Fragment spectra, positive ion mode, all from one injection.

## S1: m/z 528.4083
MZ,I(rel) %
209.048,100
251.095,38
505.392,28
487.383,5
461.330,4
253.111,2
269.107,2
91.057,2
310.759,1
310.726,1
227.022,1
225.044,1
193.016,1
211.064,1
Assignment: Candidate ion formulas, none certain: C33H54NO4+ 0.08. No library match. Retention time: 9.1 min.

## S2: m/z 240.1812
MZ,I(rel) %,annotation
195.123,100,C8H19O5+
89.060,39,C4H9O2+
133.086,25,
177.112,6,C8H17O4+
151.096,4,C6H15O4+ (piece *OCCOCCOCCO)
216.916,3,
107.070,2,
136.905,2,
240.180,1,precursor
Assignment: Likely 3,6,9,12-Tetraoxatetradecan-1-ol, CCOCCOCCOCCOCCO (C10H22O5, [M+NH4]+). Likely class: Organooxygen compounds. Retention time: 1.9 min.
Ranked candidates for C10H22O5 [M+NH4]+: 0.73 3,6,9,12-Tetraoxatetradecan-1-ol, CCOCCOCCOCCOCCO; 0.27 not listed

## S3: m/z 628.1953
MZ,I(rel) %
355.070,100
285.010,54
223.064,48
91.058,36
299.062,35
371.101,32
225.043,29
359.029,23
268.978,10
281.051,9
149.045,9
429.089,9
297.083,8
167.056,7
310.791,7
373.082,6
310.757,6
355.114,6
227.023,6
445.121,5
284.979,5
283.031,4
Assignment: Reads as siloxane background ion. Retention time: 9.2 min.

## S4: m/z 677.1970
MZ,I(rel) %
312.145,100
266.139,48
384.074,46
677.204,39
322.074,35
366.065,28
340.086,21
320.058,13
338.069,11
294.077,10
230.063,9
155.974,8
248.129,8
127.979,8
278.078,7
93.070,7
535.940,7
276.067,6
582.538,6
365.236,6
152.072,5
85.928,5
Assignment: No confident formula. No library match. Retention time: 4.1 min.

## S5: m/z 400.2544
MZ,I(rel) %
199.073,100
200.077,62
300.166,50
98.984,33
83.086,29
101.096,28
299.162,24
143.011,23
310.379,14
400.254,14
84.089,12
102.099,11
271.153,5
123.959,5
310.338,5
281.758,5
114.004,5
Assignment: Likely Tri(butoxyethyl)phosphate, CCCCOCCOP(=O)(OCCOCCCC)OCCOCCCC (C18H39O7P, [M+H]+). Likely class: Organic phosphoric acids and derivatives. What was isolated is the M+1 isotope of that ion. Retention time: 7.9 min.

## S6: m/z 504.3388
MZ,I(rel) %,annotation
89.060,100,C4H9O2+
133.086,86,C6H13O3+
459.281,37,C20H43O11+
177.112,29,C8H17O4+
504.338,21,precursor
87.044,7,C4H7O2+
310.372,5,
221.139,4,C10H21O5+
310.340,4,
310.281,4,
371.228,4,
283.176,4,
131.070,2,
175.097,2,
Assignment: Tentatively CCOCCOCCOCCOCCOCCOCCOCCOCCOCCOCCO (C22H46O11, [M+NH4]+). Likely class: Organooxygen compounds. Retention time: 4.6 min.
Ranked candidates for C22H46O11 [M+NH4]+: 0.64 CCOCCOCCOCCOCCOCCOCCOCCOCCOCCOCCO; 0.03 OCCOCCOCCOCCOCCCCOCCOCCOCCOCCOCCO; 0.33 not listed

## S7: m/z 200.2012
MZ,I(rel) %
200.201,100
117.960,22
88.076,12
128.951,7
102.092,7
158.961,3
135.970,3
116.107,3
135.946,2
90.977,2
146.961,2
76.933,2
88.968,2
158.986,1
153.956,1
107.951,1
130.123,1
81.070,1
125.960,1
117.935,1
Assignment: Ion formula C12H26NO+; adduct and structure open. Retention time: 7.7 min.

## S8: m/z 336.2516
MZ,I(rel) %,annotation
336.251,100,precursor
194.115,26,C9H17NNaO2+
208.131,14,C10H19NNaO2+
310.154,2,
310.112,2,
310.184,2,
318.758,1,
205.257,1,
Assignment: Likely formula C18H35NO3 ([M+Na]+, ion C18H35NNaO3+). Likely class: Carboxylic acids and derivatives. Retention time: 7.4 min.
Ranked candidates for C18H35NO3 [M+Na]+: 0.28 N-palmitoylglycine, CCCCCCCCCCCCCCCC(=O)NCC(=O)O; 0.04 9-(nonanoylamino)nonanoic Acid, CCCCCCCCC(=O)NCCCCCCCCC(=O)O; 0.68 not listed

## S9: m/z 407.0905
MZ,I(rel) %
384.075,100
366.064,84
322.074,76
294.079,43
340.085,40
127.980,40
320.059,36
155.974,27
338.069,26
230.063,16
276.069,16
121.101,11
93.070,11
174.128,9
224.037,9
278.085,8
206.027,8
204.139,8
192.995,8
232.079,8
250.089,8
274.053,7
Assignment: No confident formula. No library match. Retention time: 4.1 min.

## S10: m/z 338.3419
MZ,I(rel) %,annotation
338.342,100,precursor
83.086,45,C6H11+
97.101,44,C7H13+
321.316,42,C22H41O+
95.086,38,C7H11+
303.305,34,C22H39+
81.070,30,C6H9+
135.117,26,C10H15+
121.101,21,C9H13+
111.117,19,C8H15+
109.101,19,C8H13+
149.133,18,C11H17+
114.092,16,C6H12NO+
100.076,15,C5H10NO+
107.086,14,C8H11+
123.117,14,C9H15+
97.065,13,C6H9O+
111.081,13,C7H11O+
299.062,13,
93.070,12,C7H9+
85.101,11,C6H13+
163.148,9,C12H19+
Assignment: Likely formula C22H43NO ([M+H]+, ion C22H44NO+). Likely class: Fatty Acyls. Retention time: 8.0 min.

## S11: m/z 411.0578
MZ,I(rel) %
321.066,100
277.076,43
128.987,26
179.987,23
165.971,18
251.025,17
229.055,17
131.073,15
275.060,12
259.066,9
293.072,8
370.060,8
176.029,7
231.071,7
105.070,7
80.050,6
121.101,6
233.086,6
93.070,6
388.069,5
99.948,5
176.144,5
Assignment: No confident formula. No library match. Retention time: 4.1 min.

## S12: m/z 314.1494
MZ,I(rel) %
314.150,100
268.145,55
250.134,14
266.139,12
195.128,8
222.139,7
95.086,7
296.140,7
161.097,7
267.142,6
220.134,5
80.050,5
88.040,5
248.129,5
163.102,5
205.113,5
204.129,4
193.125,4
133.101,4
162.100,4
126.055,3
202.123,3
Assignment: Mass differences fit H2O to 296.140, CH2O2 to 268.145, CH2O2 + H2O to 250.134. Candidate ion formulas, none certain: C17H20N3O3+ 0.47. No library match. Retention time: 4.1 min.

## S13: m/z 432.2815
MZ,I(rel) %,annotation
89.060,100,C4H9O2+ (piece *CCOCCO)
133.086,65,C6H13O3+ (piece *CCOCCOCCO)
415.254,23,C18H39O10+
177.112,17,C8H17O4+ (piece *CCOCCOCCOCCO)
87.044,6,C4H7O2+
371.228,3,
310.316,3,
221.138,3,
131.070,3,
310.355,3,
391.824,2,
283.174,2,
327.202,2,
239.148,1,
175.097,1,
265.164,1,
Assignment: Likely Nonaethylene glycol, OCCOCCOCCOCCOCCOCCOCCOCCOCCO (C18H38O10, [M+NH4]+). Likely class: Organooxygen compounds. Retention time: 4.4 min.
Ranked candidates for C18H38O10 [M+NH4]+: 0.88 Nonaethylene glycol, OCCOCCOCCOCCOCCOCCOCCOCCOCCO; 0.12 not listed

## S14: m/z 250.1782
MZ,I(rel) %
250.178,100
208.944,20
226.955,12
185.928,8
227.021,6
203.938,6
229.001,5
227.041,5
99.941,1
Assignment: Ion formula C13H25NNaO2+; adduct and structure open. Another ion of the same compound would help confirm this. Retention time: 7.1 min.

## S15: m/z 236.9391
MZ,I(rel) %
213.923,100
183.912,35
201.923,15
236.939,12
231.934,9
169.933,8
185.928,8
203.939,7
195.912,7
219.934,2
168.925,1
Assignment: Reads as inorganic or metal-containing ion. Retention time: 0.3 min.

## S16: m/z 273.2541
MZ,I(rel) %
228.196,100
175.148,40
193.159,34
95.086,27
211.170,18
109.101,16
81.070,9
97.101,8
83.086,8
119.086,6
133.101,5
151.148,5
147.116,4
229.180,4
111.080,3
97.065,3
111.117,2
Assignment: Mass differences fit C2H7N to 228.196. Candidate ion formulas, none certain: C15H33N2O2+ 0.30. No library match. Retention time: 7.1 min.

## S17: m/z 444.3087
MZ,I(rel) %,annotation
199.073,100,C6H16O5P+
299.162,90,C12H28O6P+
399.251,63,C18H40O7P+
101.096,21,C6H13O+
83.086,14,C6H11+
143.010,11,C2H8O5P+
98.984,7,H4O4P+
125.000,4,
243.100,3,
225.089,3,
121.065,1,
89.060,1,
Assignment: Likely formula C20H43O7P ([M+NH4]+, ion C20H47NO7P+). Retention time: 7.9 min.
Ranked candidates for C20H43O7P [M+NH4]+: 0.10 CCCCCCOCCOP(=O)(OCCOCCCC)OCCOCCCC (in silico); 0.90 not listed

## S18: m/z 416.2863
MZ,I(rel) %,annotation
89.060,100,C4H9O2+
133.086,72,C6H13O3+
371.228,64,C16H35O9+
177.113,25,C8H17O4+
416.286,20,precursor
310.343,6,
327.202,6,C14H31O8+
87.044,5,C4H7O2+
283.176,5,C12H27O7+
221.138,4,C10H21O5+
410.336,3,
Assignment: Likely formula C18H38O9 ([M+NH4]+, ion C18H42NO9+). Likely class: Organooxygen compounds. Retention time: 4.3 min.
Ranked candidates for C18H38O9 [M+NH4]+: 0.41 3,6,9,12,15,18,21,24-octaoxahexacosan-1-ol, CCOCCOCCOCCOCCOCCOCCOCCOCCO; 0.59 not listed

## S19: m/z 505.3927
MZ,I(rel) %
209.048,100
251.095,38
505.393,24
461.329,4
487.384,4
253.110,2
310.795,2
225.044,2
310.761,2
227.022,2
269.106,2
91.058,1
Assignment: Candidate ion formulas, none certain: C28H57O5S+ 0.53. The first would be C28H56O5S as [M+H]+. If C28H57O5S+: fragment formulas: 461.329 C25H49O5S+, 251.095 C10H19O5S+, 209.048 C7H13O5S+. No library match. Retention time: 9.2 min.

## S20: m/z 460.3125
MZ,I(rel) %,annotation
89.060,100,C4H9O2+
133.086,100,C6H13O3+
415.254,70,C18H39O10+
177.112,31,C8H17O4+
460.312,25,precursor
310.349,9,
221.139,9,C10H21O5+
310.307,8,
327.200,6,C14H31O8+
371.229,5,C16H35O9+
310.380,5,
87.044,4,C4H7O2+
175.096,4,
309.192,3,
283.175,3,
184.846,3,
239.150,3,
228.812,3,
131.070,3,
362.230,3,
Assignment: Tentatively PEG-10EO, CCOCCOCCOCCOCCOCCOCCOCCOCCOCCO (C20H42O10, [M+NH4]+). Likely class: Organooxygen compounds. Retention time: 4.4 min.
Ranked candidates for C20H42O10 [M+NH4]+: 0.54 PEG-10EO, CCOCCOCCOCCOCCOCCOCCOCCOCCOCCO; 0.46 not listed

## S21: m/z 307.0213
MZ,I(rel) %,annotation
307.021,100,precursor
219.989,64,C10H6NOS2+
261.015,44,C12H9N2OS2+
203.027,26,C10H7N2OS+
229.043,5,C12H9N2OS+
86.990,3,C3H3OS+
263.031,3,C12H11N2OS2+
141.978,3,C5H4NS2+
255.881,3,
105.001,2,
229.001,2,
90.976,1,
214.984,1,
150.083,1,
237.007,1,
184.192,1,
204.010,1,
201.222,1,
Assignment: Tentatively O=C(O)C1CSC(c2csc(-c3ccccc3O)n2)=N1 (C13H10N2O3S2, [M+H]+). Likely class: Carboxylic acids and derivatives. Retention time: 7.0 min.
Ranked candidates for C13H10N2O3S2 [M+H]+: 0.55 O=C(O)C1CSC(c2csc(-c3ccccc3O)n2)=N1; 0.06 C=COc1ccc2nc(C3=NC(C(=O)O)CS3)sc2c1; 0.03 O=C(O)C1CSC(C=Cc2nc3ccc(O)cc3s2)=N1; 0.36 not listed

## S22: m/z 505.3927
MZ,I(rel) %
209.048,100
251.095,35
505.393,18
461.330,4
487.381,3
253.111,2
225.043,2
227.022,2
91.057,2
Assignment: Candidate ion formulas, none certain: C28H57O5S+ 0.52. The first would be C28H56O5S as [M+H]+. If C28H57O5S+: peaks explained: 251.095 C10H19O5S+, 209.048 C7H13O5S+. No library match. Retention time: 8.2 min.

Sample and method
Instrument: Q Exactive
Preparation in this study: Culture extracts and standards analysed by LC-MS on a Q Exactive, native mode or chelomics mode with post-column metal (Fe, Cu, Zn) addition.
Run type: standard
Material: domoic acid standard
Data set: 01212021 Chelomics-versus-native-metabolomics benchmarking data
Keywords: siderophore, benchmarking, metal-binding, domoic acid
Repository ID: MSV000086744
